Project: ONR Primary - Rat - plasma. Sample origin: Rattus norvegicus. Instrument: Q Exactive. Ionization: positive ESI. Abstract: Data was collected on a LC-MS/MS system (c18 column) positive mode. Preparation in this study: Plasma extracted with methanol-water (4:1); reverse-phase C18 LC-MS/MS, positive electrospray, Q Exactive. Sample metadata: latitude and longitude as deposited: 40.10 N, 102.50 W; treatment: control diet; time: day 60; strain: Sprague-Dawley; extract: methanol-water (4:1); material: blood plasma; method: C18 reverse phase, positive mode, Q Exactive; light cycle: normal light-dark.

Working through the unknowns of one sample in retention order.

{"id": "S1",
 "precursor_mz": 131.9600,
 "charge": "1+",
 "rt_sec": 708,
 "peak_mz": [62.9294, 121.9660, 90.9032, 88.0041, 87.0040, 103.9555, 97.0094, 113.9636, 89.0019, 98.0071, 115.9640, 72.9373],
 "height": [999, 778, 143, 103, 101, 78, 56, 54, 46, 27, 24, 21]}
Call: Likely inorganic or metal-containing ion.

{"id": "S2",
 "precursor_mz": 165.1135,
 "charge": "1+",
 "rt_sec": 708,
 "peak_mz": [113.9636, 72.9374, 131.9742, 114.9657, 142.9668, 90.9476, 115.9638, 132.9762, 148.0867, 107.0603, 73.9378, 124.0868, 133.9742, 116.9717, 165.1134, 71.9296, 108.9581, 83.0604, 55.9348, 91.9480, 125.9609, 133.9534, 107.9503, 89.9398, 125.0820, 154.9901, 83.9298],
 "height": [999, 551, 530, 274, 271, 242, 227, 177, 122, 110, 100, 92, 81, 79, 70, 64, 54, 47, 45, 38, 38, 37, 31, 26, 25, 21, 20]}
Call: Tentative composition C8H13N4+. This scan alone may not settle the call. Much of the strong signal is not assigned to this ion.

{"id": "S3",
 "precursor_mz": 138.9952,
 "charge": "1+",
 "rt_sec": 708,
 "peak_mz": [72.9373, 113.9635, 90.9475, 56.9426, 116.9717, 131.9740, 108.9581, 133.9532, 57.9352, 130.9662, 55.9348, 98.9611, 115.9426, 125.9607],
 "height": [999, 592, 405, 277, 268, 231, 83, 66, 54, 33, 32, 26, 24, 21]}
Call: Likely inorganic or metal-containing ion.

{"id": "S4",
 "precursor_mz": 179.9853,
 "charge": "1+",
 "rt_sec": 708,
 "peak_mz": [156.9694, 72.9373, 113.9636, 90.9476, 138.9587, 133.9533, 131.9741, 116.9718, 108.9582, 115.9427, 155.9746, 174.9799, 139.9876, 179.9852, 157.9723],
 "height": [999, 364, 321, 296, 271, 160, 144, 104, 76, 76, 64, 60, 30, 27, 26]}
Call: Reads as iron adduct ion (FeC5H6N3O+).

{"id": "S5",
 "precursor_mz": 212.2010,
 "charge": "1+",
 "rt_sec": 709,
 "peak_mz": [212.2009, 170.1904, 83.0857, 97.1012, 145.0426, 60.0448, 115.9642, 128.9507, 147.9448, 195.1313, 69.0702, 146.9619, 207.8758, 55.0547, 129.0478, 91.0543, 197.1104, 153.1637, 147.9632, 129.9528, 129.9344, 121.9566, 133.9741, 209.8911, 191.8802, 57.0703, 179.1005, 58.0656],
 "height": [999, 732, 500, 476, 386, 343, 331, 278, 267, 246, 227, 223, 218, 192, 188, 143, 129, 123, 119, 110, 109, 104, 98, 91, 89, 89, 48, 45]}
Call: Ion C13H26NO+, likely [M+H]+ of C13H25NO; structure open.

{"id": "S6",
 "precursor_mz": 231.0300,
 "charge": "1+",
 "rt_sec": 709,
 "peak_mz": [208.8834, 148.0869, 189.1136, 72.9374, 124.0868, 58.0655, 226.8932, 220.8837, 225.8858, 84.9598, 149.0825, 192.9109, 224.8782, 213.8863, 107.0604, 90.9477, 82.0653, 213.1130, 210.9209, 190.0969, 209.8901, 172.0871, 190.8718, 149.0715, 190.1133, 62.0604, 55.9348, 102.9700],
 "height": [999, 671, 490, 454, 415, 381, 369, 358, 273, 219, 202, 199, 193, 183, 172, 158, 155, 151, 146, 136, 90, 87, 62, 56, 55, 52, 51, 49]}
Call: Reads as iron adduct ion (FeC6H13N3O3+). This scan alone may not settle the call.

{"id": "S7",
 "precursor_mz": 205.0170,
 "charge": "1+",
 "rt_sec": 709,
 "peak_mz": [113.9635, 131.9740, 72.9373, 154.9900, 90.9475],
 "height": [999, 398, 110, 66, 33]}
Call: Likely inorganic or metal-containing ion.

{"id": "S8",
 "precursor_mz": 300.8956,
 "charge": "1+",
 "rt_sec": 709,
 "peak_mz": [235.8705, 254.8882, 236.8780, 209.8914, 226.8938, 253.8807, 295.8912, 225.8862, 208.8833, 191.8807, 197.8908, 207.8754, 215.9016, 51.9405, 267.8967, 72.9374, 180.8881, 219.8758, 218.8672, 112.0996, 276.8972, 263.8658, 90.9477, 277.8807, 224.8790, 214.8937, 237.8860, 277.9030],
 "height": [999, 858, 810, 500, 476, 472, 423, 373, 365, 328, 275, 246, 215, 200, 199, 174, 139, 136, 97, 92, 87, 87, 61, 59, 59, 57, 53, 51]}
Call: Likely inorganic or metal-containing ion.

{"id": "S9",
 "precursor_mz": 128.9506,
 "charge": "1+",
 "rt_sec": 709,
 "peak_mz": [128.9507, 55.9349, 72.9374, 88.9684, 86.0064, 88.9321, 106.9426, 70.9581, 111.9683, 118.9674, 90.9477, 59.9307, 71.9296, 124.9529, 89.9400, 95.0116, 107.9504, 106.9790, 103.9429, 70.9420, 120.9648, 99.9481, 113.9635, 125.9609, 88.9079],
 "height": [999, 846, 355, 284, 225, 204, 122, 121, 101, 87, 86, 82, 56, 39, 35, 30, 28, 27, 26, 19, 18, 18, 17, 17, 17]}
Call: Likely inorganic or metal-containing ion.

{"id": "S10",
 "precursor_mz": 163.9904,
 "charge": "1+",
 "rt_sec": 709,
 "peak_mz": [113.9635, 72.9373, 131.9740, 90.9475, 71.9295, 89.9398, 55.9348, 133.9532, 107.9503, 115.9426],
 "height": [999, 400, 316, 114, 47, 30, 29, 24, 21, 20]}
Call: Likely inorganic or metal-containing ion.

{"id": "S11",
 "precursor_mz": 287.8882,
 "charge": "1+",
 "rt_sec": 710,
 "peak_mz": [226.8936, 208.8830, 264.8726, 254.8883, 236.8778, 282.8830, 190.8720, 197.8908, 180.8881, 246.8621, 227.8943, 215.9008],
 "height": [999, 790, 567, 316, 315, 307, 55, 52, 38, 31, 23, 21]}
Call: Likely inorganic or metal-containing ion.

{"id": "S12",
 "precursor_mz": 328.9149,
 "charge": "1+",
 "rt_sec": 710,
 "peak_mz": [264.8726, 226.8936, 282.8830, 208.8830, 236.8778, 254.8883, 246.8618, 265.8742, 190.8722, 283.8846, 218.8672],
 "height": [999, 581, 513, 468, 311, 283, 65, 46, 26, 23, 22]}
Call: Likely inorganic or metal-containing ion.

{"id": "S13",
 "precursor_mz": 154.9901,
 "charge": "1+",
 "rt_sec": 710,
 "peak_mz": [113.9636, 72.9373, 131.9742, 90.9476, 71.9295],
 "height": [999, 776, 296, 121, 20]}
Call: Likely inorganic or metal-containing ion.

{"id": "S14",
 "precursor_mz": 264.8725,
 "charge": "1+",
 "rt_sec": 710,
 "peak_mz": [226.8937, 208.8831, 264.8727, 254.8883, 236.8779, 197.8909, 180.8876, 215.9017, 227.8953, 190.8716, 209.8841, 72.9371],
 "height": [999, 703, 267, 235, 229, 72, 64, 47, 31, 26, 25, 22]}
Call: Likely inorganic or metal-containing ion.

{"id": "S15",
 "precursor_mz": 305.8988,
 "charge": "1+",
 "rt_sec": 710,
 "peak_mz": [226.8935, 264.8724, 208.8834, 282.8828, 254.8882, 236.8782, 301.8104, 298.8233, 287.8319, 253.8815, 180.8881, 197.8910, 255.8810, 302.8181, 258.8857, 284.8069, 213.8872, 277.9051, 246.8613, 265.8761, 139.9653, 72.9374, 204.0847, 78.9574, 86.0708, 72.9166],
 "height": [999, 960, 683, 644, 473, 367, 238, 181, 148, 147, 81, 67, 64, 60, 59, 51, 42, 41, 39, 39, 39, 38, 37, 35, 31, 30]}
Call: Likely inorganic or metal-containing ion.

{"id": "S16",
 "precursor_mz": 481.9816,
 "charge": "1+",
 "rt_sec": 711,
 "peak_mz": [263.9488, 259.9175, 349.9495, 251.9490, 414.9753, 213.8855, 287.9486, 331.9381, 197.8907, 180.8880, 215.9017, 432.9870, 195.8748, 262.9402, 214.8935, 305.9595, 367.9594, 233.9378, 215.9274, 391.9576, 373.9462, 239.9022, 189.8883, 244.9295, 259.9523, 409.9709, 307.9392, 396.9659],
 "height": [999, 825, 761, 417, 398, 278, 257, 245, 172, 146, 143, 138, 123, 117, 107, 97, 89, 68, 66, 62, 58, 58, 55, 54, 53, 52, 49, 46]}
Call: Likely inorganic or metal-containing ion.

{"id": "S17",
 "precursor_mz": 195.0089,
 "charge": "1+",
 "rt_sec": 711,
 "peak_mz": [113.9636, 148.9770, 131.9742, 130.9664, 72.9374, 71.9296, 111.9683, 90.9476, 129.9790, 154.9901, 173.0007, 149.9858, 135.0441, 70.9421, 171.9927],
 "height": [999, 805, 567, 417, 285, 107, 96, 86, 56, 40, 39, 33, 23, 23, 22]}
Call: Likely inorganic or metal-containing ion.

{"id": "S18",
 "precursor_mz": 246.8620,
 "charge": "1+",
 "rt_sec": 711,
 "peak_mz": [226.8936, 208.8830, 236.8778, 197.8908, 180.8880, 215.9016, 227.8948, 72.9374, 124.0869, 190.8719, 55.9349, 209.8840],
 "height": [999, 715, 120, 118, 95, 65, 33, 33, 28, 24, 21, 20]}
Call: Likely inorganic or metal-containing ion.

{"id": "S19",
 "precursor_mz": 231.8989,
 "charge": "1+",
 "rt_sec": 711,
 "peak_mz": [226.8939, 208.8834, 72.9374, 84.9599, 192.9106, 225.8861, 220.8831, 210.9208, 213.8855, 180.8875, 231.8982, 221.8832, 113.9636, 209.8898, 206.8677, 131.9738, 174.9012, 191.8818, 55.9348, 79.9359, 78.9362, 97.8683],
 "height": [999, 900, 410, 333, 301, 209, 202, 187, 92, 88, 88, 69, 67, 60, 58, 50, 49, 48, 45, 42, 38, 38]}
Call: Likely inorganic or metal-containing ion.
